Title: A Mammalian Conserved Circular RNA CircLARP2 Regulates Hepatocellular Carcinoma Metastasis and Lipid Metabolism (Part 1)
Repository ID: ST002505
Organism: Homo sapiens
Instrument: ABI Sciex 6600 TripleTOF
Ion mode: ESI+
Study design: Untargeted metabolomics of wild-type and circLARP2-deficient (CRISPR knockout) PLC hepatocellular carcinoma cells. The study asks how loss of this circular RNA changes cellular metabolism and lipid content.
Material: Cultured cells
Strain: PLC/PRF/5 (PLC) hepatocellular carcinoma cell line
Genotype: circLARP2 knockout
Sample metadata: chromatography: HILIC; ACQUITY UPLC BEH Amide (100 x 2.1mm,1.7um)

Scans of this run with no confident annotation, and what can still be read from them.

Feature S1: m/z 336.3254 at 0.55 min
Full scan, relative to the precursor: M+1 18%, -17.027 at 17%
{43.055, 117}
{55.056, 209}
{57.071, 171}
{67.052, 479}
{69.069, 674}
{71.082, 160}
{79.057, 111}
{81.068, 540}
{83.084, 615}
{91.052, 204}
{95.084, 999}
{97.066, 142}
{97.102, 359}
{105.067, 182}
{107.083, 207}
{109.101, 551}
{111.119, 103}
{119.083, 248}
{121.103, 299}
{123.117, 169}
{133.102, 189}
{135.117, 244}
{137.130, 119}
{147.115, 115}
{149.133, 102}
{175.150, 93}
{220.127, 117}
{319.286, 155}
Ion formula C22H42NO+; adduct and structure open. Another ion of the same compound would help confirm this. Some main peaks are unassigned, so the spectrum may be mixed.

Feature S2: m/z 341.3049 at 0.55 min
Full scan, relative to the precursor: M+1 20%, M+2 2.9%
{41.039, 54} = C3H5+
{43.053, 367} = C3H7+
{55.054, 115} = C4H7+
{57.034, 205} = C3H5O+
{57.070, 882} = C4H9+
{67.052, 124}
{69.072, 130}
{71.085, 999} = C5H11+
{81.071, 245} = C6H9+
{83.084, 130}
{85.098, 445}
{89.059, 84}
{95.082, 399}
{97.100, 189} = C7H13+
{99.119, 48}
{103.075, 66} = C5H11O2+
{109.098, 133}
{111.115, 57}
{123.114, 57}
{285.283, 96}
{341.302, 265} = precursor
Tentatively the lipid MG 18:0 (C21H42O4, [M+H-H2O]+).

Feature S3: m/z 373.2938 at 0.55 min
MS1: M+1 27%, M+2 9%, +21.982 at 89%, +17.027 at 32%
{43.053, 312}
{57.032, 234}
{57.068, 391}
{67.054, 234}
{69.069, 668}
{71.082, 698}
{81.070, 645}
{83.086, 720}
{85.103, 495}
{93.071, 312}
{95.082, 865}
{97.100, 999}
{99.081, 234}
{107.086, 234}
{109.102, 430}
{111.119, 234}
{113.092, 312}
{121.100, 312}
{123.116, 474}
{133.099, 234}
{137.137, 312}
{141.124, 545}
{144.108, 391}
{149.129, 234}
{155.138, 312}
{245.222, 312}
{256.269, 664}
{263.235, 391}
Tentatively the lipid MG 18:1;O (C21H40O5, [M+H]+). Some main peaks are unassigned, so the spectrum may be mixed.

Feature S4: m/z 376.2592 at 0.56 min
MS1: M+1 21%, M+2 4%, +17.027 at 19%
{57.070, 49} = C4H9+ from *C(C)(C)C
{71.086, 7} = C5H11+
{81.070, 5}
{83.089, 6}
{85.101, 5}
{95.091, 11}
{97.102, 8} = C7H13+
{109.102, 14} = C8H13+
{125.072, 5}
{126.055, 6} = C6H8NO2+
{209.126, 35}
{210.113, 10} = C11H16NO3+
{218.130, 13} = C12H16N3O+
{219.108, 5}
{275.173, 21} = C16H23N2O2+ from *c1cc(NC(=O)C(C)(C)C)cc(NC(=O)C(C)(C)C)c1
{292.198, 52}
{293.186, 96} = C16H25N2O3+ (loss of C5H9N)
{302.188, 140} = C17H24N3O2+ (loss of C4H10O)
{341.307, 14}
{358.250, 21} = C21H32N3O2+ (loss of H2O)
{376.259, 999} = precursor
[M+H]+ of C21H33N3O3, probably CC(C)(C)C(=O)Nc1cc(NC(=O)C(C)(C)C)cc(NC(=O)C(C)(C)C)c1.
Structure candidates for C21H33N3O3 [M+H]+, most likely first: CC(C)(C)C(=O)Nc1cc(NC(=O)C(C)(C)C)cc(NC(=O)C(C)(C)C)c1: 0.75 | something else: 0.25

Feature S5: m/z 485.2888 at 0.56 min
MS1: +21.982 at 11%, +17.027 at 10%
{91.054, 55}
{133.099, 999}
Ion formula C29H41O6+; adduct and structure open. Another ion of the same compound would help confirm this. Some main peaks are unassigned, so the spectrum may be mixed.

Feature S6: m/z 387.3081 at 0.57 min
{43.054, 119} = C3H7+
{45.034, 89} = C2H5O+
{57.035, 872} = C3H5O+
{57.069, 558} = C4H9+
{59.050, 60} = C3H7O+
{67.054, 149} = C5H7+
{69.068, 304} = C5H9+
{71.087, 449} = C5H11+
{75.042, 999}
{76.019, 60}
{81.070, 447} = C6H9+
{83.085, 379} = C6H11+
{85.100, 238} = C6H13+
{87.026, 119}
{95.085, 843} = C7H11+
{97.096, 149}
{109.096, 190}
{116.054, 149}
{123.119, 149}
{130.051, 119}
{131.064, 202}
{131.074, 119}
{162.020, 89}
{226.246, 304}
{239.234, 89}
{267.213, 119}
{284.242, 719}
{331.138, 89}
Ion formula C22H43O5+; adduct and structure open.

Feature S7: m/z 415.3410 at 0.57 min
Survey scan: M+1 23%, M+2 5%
{43.053, 68} = C3H7+
{45.033, 175} = C2H5O+
{57.034, 639} = C3H5O+
{57.072, 432}
{59.049, 85} = C3H7O+
{67.050, 103}
{67.060, 68}
{69.070, 149} = C5H9+
{71.086, 528} = C5H11+
{75.046, 999} = C3H7O2+
{81.068, 177} = C6H9+
{83.084, 227}
{85.103, 298}
{87.044, 51} = C4H7O2+
{89.059, 220}
{95.085, 354} = C7H11+
{97.099, 331}
{99.121, 85}
{109.099, 293}
{111.115, 68}
{119.083, 190}
{123.111, 204}
{131.075, 208}
{133.089, 183}
{137.128, 51}
{267.268, 68} = C18H35O+
{312.292, 103}
{341.297, 68}
Best ion formula, uncertain: C24H47O5+. The call may need more than this one scan.

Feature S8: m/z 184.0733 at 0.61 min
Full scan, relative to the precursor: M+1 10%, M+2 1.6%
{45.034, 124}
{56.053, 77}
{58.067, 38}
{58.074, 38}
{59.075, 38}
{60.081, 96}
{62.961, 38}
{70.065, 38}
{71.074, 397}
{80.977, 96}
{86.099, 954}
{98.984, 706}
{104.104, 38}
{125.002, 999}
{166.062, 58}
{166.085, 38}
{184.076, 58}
Ion formula C5H15NO4P+; adduct and structure open. Possibly formed in the source. Some main peaks are unassigned, so the spectrum may be mixed.

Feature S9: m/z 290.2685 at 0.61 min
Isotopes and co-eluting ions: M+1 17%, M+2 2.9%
{44.049, 33}
{56.049, 91} = C3H6N+
{57.069, 70} = C4H9+
{58.064, 74} = C3H8N+
{71.085, 61} = C5H11+
{74.058, 132}
{88.072, 275}
{118.087, 57} = C5H12NO2+
{122.079, 78} = C4H12NO3+
{242.249, 999} = C15H32NO+ (loss of CH4O2)
{272.251, 49}
{290.270, 354} = precursor
[M+H]+ of C16H35NO3; a weak lead is N,N-bis(2-hydroxyethyl)dodecan-1-amine oxide, CCCCCCCCCCCC[N+]([O-])(CCO)CCO or something close to it. Class: Organonitrogen compounds.
Structure candidates for C16H35NO3 [M+H]+, most likely first: N,N-bis(2-hydroxyethyl)dodecan-1-amine oxide, CCCCCCCCCCCC[N+]([O-])(CCO)CCO: 0.31 | something else: 0.69

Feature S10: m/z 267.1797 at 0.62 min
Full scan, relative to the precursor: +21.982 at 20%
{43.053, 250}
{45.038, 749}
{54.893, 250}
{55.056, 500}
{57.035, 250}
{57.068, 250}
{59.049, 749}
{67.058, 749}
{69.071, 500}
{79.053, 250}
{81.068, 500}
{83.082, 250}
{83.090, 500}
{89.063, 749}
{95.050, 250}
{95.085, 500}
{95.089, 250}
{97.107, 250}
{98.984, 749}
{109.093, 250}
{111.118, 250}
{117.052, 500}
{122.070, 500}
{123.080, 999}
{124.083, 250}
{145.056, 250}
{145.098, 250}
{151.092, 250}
Low-mass fragments fit 111.118 C8H15+, 69.071 C5H9+, 59.049 C3H7O+, 57.035 C3H5O+, 43.053 C3H7+. No confident formula. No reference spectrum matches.

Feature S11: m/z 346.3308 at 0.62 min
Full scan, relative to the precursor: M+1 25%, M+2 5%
{57.071, 50} = C4H9+
{70.065, 48} = C4H8N+
{88.075, 83} = C4H10NO+
{102.087, 88}
{256.269, 27}
{284.294, 805} = C18H38NO+ (loss of C2H6O2)
{298.302, 99}
{328.308, 73}
{346.334, 999} = precursor
Ion formula C20H44NO3+; adduct and structure open. A better scan would help confirm this.
Structure candidates for C20H43NO3 [M+H]+, most likely first: 2-[2-(2-hydroxyethoxy)ethyl-tetradecylamino]ethanol, CCCCCCCCCCCCCCN(CCO)CCOCCO: 0.48 | something else: 0.52

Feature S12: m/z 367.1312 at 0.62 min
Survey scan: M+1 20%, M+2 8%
{70.065, 123} = C4H8N+
{90.053, 173} = C3H8NO2+
{91.056, 111} = C4H11S+
{98.061, 45} = C5H8NO+
{114.034, 201}
{116.072, 62} = C5H10NO2+
{160.042, 999} = C6H10NO2S+
{172.047, 74}
{176.074, 66} = C7H14NO2S+
{186.061, 34}
{200.028, 46}
{202.032, 167} = C11H8NOS+
{203.074, 48} = C9H15O3S+
{217.064, 488}
{220.039, 147}
{234.059, 63} = C12H12NO2S+
{317.093, 81} = C16H17N2O3S+ (loss of CH6O2)
{335.105, 66} = C16H19N2O4S+ (loss of CH4O)
[M+H]+ of C17H22N2O5S; a weak lead is COC(=O)C(NC(=O)Cc1ccccc1)C1NC(C(=O)O)C(C)(C)S1 or something close to it.
Structure candidates for C17H22N2O5S [M+H]+, most likely first: COC(=O)C(NC(=O)Cc1ccccc1)C1NC(C(=O)O)C(C)(C)S1: 0.29 | something else: 0.71

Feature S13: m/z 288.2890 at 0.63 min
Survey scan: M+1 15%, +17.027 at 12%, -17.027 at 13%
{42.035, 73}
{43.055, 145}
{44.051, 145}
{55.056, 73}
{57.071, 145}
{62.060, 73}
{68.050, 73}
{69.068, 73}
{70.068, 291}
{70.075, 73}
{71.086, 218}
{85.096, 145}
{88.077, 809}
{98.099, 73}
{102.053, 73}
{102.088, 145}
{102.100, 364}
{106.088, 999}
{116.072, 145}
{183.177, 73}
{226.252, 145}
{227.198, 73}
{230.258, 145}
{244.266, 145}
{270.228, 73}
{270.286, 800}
Low-mass fragments fit 71.086 C5H11+, 69.068 C5H9+, 68.050 C4H6N+, 62.060 C2H8NO+, 57.071 C4H9+, 43.055 C3H7+, 42.035 C2H4N+. No confident formula. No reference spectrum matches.

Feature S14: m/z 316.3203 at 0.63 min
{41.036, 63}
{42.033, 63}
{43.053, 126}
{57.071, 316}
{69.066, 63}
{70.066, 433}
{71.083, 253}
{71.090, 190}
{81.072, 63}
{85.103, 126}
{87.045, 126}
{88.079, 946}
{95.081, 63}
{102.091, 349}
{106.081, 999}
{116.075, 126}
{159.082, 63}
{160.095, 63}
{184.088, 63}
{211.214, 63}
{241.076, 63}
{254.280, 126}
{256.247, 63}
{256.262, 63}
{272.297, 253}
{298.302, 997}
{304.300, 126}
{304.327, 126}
Low-mass fragments fit 87.045 C4H7O2+, 70.066 C4H8N+, 57.071 C4H9+, 42.033 C2H4N+. Possible markers: 70.066 (proline immonium). No confident formula. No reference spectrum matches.

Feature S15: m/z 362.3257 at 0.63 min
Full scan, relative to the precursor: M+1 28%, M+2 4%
{70.066, 32}
{88.072, 30}
{132.099, 56}
{146.119, 45}
{256.253, 245}
{300.291, 897} = C18H38NO2+ (loss of C2H6O2)
{344.328, 53}
{362.328, 999} = precursor
[M+H]+ of C20H43NO4; a weak lead is CCCCCCCCCCCCN(CCOCCO)CCOCCO or something close to it. Class: Organonitrogen compounds. A better scan would help confirm this.
Structure candidates for C20H43NO4 [M+H]+, most likely first: CCCCCCCCCCCCN(CCOCCO)CCOCCO: 0.51 | something else: 0.49

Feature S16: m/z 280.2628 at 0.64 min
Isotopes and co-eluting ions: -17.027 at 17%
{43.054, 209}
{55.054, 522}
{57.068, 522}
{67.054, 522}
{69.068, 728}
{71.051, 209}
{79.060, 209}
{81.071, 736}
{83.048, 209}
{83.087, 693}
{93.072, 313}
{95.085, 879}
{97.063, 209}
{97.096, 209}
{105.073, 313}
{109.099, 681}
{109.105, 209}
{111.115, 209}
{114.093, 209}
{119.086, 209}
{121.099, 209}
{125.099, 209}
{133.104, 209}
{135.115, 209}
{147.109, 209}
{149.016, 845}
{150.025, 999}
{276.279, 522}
Ion formula C18H34NO+; adduct and structure open. A better scan would help confirm this. Some main peaks are unassigned, so the spectrum may be mixed.

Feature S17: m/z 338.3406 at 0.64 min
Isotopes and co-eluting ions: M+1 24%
{41.038, 143} = C3H5+
{43.054, 219} = C3H7+
{55.055, 488} = C4H7+
{57.036, 143}
{57.070, 739} = C4H9+
{67.054, 245} = C5H7+
{69.070, 999} = C5H9+
{71.085, 522} = C5H11+
{79.053, 143} = C6H7+
{81.068, 367} = C6H9+
{83.084, 797}
{85.100, 249} = C6H13+
{93.071, 188} = C7H9+
{95.087, 625} = C7H11+
{97.066, 272} = C6H9O+
{97.099, 801}
{107.086, 189} = C8H11+
{109.101, 178} = C8H13+
{111.078, 215}
{111.112, 380}
{111.121, 224}
{114.093, 230} = C6H12NO+
{121.100, 250} = C9H13+
{128.103, 314}
{135.115, 448} = C10H15+
{139.107, 201}
{149.134, 349}
{303.301, 178}
Likely the lipid FA 22:1 amide (C22H43NO, [M+H]+).

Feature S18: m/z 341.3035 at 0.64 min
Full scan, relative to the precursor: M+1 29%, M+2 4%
{41.037, 53} = C3H5+
{43.054, 138} = C3H7+
{55.050, 79}
{55.055, 53} = C4H7+
{57.035, 155} = C3H5O+
{57.070, 999} = C4H9+
{67.052, 132}
{69.070, 232} = C5H9+
{71.085, 677} = C5H11+
{81.071, 266} = C6H9+
{83.086, 79} = C6H11+
{85.100, 501} = C6H13+
{89.056, 53}
{95.088, 410}
{97.102, 166} = C7H13+
{99.114, 53}
{103.075, 79} = C5H11O2+
{109.098, 163}
{123.114, 105}
{139.115, 53}
{149.129, 53}
{285.269, 53}
{285.290, 53}
Tentatively the lipid MG 18:0 (C21H42O4, [M+H-H2O]+).

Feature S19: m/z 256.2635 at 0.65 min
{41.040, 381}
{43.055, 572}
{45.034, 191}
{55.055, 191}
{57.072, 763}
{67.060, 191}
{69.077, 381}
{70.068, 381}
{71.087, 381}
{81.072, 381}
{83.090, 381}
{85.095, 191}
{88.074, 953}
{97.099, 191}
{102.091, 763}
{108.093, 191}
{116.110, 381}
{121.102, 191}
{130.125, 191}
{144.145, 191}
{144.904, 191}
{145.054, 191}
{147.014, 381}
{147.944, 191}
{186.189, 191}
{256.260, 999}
Low-mass fragments fit 71.087 C5H11+, 55.055 C4H7+, 45.034 C2H5O+, 43.055 C3H7+, 41.040 C3H5+. No confident formula. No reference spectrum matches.
